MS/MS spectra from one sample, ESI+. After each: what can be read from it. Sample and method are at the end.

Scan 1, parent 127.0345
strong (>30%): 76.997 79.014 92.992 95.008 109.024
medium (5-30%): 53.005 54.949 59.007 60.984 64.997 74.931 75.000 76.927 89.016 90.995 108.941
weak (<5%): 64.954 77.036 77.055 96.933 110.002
Likely magnesium adduct ion: MgC3H7N2O2+. tR 1130 s.

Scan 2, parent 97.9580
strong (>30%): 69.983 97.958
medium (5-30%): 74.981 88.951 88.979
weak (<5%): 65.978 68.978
Reads as inorganic or metal-containing ion. tR 1131 s.

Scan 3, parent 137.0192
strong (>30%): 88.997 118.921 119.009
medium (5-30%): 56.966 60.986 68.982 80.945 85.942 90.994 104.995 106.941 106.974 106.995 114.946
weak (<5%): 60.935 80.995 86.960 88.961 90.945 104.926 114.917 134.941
Reads as inorganic or metal-containing ion. tR 1132 s.

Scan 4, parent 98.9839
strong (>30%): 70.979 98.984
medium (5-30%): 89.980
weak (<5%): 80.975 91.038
Reads as inorganic or metal-containing ion. This scan alone may not settle the call. tR 1134 s.

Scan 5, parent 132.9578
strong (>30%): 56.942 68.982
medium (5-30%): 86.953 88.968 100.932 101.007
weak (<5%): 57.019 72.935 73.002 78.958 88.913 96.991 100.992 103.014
Reads as inorganic or metal-containing ion. tR 1135 s.

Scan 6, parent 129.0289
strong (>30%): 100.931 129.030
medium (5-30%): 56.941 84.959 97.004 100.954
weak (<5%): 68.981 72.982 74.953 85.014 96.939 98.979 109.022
Reads as inorganic or metal-containing ion. tR 1136 s.

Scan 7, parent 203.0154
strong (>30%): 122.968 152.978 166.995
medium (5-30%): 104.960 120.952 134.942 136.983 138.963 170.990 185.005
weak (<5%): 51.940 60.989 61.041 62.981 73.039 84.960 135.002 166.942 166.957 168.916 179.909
Reads as inorganic or metal-containing ion. tR 1137 s.

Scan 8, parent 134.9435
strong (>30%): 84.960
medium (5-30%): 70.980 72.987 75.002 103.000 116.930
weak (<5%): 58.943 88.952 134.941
Reads as inorganic or metal-containing ion. tR 1138 s.

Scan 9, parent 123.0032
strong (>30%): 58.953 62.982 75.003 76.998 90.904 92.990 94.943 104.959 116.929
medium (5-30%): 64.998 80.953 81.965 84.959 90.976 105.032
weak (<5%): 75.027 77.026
Neutral losses: CH4O to 90.976, C2H4O2 to 62.982. Formula: undetermined. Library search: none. tR 1139 s.

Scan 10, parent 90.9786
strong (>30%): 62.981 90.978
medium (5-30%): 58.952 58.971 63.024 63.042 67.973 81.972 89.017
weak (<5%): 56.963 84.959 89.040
Reads as inorganic or metal-containing ion. This scan alone may not settle the call. tR 1139 s.

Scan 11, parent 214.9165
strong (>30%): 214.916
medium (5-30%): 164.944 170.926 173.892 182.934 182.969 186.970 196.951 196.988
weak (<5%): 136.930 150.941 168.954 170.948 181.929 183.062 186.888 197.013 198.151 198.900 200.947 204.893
Reads as inorganic or metal-containing ion. This scan alone may not settle the call. tR 1140 s.

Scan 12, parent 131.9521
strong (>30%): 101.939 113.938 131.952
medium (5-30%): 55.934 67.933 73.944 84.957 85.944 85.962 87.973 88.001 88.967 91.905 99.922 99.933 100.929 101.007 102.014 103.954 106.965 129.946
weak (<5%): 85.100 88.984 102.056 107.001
Reads as inorganic or metal-containing ion. tR 1141 s.

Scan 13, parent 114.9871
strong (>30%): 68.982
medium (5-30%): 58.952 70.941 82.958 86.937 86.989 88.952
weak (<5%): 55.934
Reads as inorganic or metal-containing ion. tR 1142 s.

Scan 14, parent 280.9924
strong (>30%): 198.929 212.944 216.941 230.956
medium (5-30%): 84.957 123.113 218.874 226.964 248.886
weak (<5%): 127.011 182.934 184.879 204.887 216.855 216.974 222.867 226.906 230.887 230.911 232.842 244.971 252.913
Reads as inorganic or metal-containing ion. tR 1142 s.

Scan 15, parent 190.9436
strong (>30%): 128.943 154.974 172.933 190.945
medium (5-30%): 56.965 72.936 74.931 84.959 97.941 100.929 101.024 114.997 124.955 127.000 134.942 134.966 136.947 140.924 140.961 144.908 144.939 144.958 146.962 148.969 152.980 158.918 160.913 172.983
Reads as inorganic or metal-containing ion. This scan alone may not settle the call. tR 1143 s.

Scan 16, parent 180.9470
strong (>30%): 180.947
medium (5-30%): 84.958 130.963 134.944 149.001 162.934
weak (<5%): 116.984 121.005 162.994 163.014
Reads as inorganic or metal-containing ion. tR 1145 s.

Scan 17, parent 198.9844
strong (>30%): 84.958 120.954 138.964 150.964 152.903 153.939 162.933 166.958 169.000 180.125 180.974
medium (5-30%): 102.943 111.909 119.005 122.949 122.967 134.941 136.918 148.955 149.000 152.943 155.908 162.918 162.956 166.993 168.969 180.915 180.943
Reads as inorganic or metal-containing ion. tR 1145 s.

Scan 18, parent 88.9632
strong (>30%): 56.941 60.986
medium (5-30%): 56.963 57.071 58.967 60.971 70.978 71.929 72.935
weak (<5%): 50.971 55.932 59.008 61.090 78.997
Reads as inorganic or metal-containing ion. tR 1146 s.

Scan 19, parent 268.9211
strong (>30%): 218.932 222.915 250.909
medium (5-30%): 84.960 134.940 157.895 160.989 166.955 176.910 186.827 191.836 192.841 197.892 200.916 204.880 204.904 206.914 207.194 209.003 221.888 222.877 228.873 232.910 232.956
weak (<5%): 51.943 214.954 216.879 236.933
Neutral losses: H2O to 250.909, CH2O2 to 222.915, CH2O2 + H2O to 204.904. Formula: undetermined. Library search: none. tR 1149 s.

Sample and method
Species: Mus musculus
Instrument: 6545 Q-TOF LC/MS
Study design: Bronchoalveolar lavage fluid from mice with or without induced acute respiratory distress syndrome (ARDS) was profiled by untargeted metabolomics. ARDS mice were treated with engineered extracellular vesicles carrying IL10 or IL4, compared with LPS-only and sham groups and healthy controls.
Preparation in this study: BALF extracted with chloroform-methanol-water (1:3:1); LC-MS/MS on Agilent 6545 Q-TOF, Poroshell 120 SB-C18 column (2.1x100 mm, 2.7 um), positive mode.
Sample: material: bronchoalveolar lavage fluid; health: ARDS model; treatment: LPS ARDS plus IL10 engineered EVs; extract: chloroform-methanol-water (1:3:1); latitude and longitude as deposited: 40.00 N, 83.02 W
Title: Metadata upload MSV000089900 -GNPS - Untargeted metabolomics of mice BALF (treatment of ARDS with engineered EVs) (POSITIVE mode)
Keywords: BALF, Mouse, ARDS, Extracellular vesicles
MassIVE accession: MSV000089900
